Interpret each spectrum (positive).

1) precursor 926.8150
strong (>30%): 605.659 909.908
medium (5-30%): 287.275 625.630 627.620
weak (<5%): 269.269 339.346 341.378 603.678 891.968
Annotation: Likely formula C59H104O6 ([M+NH4]+, ion C59H108NO6+). Observed at 1691 s.
Annotated peaks: m/z 605.659 C42H85O+ | m/z 625.630 C44H81O+

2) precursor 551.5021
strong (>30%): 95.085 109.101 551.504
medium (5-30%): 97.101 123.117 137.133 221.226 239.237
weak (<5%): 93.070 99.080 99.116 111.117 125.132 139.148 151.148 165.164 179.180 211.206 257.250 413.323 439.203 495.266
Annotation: Ion formula C35H67O4+; adduct and structure open. Observed at 1699 s.
Annotated peaks: m/z 95.085 C7H11+ | m/z 97.101 C7H13+ | m/z 109.101 C8H13+ | m/z 111.117 C8H15+ | m/z 123.117 C9H15+ | m/z 125.132 C9H17+ | m/z 137.133 C10H17+ | m/z 151.148 C11H19+ | m/z 165.164 C12H21+ | m/z 221.226 C16H29+ | m/z 239.237 C16H31O+ | m/z 551.504 precursor

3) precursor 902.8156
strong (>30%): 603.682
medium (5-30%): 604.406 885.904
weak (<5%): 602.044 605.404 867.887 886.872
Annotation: Likely formula C57H104O6 ([M+NH4]+, ion C57H108NO6+). Class: Glycerolipids. Observed at 1688 s.
Annotated peaks: m/z 603.682 C43H87+

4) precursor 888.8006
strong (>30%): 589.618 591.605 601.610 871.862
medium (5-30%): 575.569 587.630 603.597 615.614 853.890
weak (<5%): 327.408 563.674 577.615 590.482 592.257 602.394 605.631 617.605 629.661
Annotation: Ion formula probably C56H106NO6+. Observed at 1683 s.

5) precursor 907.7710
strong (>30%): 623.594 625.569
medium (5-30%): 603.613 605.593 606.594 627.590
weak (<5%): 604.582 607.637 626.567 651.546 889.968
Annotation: Ion formula C57H104NaO6+; adduct and structure open. A better scan would help confirm this. Observed at 1695 s.

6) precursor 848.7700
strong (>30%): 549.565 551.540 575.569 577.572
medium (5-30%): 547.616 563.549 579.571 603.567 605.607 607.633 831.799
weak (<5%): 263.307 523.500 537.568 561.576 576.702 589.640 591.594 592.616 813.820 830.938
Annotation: Ion formula C53H102NO6+; adduct and structure open. A better scan would help confirm this. Observed at 1679 s.

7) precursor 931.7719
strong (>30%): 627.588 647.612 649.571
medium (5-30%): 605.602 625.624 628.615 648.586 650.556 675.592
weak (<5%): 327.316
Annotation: Likely formula C59H104O6 ([M+Na]+, ion C59H104NaO6+). Class: Glycerolipids. A better scan would help confirm this. Observed at 1686 s.
Annotated peaks: m/z 625.624 C42H82NaO+ | m/z 627.588 C46H75+ | m/z 648.586 C45H76O2+•

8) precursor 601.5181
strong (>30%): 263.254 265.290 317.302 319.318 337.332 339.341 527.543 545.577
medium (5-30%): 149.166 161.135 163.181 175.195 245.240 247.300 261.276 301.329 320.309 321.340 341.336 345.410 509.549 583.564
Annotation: Ion formula probably C39H69O4+. Observed at 1674 s.

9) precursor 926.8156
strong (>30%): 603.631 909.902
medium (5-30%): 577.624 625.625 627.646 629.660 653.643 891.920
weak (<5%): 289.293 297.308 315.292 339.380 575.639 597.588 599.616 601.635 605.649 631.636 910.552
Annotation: Ion formula probably C59H108NO6+. Observed at 1681 s.

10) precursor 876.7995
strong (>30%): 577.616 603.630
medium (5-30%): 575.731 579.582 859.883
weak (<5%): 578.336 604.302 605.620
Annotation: Ion formula C55H106NO6+; adduct and structure open. A better scan would help confirm this. Observed at 1694 s.

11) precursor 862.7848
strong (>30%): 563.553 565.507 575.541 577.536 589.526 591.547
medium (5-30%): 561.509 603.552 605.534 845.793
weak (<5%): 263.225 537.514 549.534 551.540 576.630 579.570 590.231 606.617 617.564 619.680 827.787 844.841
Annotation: Ion formula probably C54H104NO6+. Class: Glycerolipids. Observed at 1686 s.
Annotated peaks: m/z 561.509 C33H69O6+ | m/z 575.541 C38H71O3+

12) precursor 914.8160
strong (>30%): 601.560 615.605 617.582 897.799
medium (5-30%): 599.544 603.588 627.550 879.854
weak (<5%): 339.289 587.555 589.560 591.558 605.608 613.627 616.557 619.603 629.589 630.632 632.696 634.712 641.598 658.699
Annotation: Ion formula probably C58H108NO6+. Observed at 1684 s.

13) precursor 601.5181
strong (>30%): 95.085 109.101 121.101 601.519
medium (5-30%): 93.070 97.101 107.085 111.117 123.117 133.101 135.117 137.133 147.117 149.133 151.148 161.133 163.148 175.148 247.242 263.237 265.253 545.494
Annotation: Ion formula probably C39H69O4+. Observed at 1674 s.
Annotated peaks: m/z 93.070 C7H9+ | m/z 95.085 C7H11+ | m/z 97.101 C7H13+ | m/z 107.085 C8H11+ | m/z 109.101 C8H13+ | m/z 111.117 C8H15+ | m/z 121.101 C9H13+ | m/z 123.117 C9H15+ | m/z 133.101 C10H13+ | m/z 135.117 C10H15+ | m/z 137.133 C10H17+ | m/z 147.117 C11H15+ | m/z 149.133 C11H17+ | m/z 151.148 C11H19+ | m/z 161.133 C12H17+ | m/z 163.148 C12H19+ | m/z 175.148 C13H19+ | m/z 247.242 C18H31+ | m/z 263.237 C18H31O+ | m/z 265.253 C18H33O+ | m/z 545.494 C36H65O3+ | m/z 601.519 precursor

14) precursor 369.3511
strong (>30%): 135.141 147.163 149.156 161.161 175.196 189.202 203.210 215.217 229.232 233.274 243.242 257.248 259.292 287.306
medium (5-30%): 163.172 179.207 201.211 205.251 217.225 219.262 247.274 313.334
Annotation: Ion formula probably C27H45+. A better scan would help confirm this. Some main peaks are unassigned, so the spectrum may be mixed. Observed at 1676 s.

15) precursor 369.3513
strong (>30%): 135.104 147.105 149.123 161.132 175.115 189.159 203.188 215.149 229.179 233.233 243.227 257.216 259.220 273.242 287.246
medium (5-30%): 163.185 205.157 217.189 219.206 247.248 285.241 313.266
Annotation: Ion formula probably C27H45+. A better scan would help confirm this. Some main peaks are unassigned, so the spectrum may be mixed. Observed at 1686 s.

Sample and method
Source: Homo sapiens
Instrument: LTQ Velos ETD
Study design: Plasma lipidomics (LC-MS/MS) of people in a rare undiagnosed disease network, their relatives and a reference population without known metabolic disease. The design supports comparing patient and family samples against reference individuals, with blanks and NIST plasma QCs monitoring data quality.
Material: blood plasma
Method: LC-MS/MS lipidomics positive mode
Clinical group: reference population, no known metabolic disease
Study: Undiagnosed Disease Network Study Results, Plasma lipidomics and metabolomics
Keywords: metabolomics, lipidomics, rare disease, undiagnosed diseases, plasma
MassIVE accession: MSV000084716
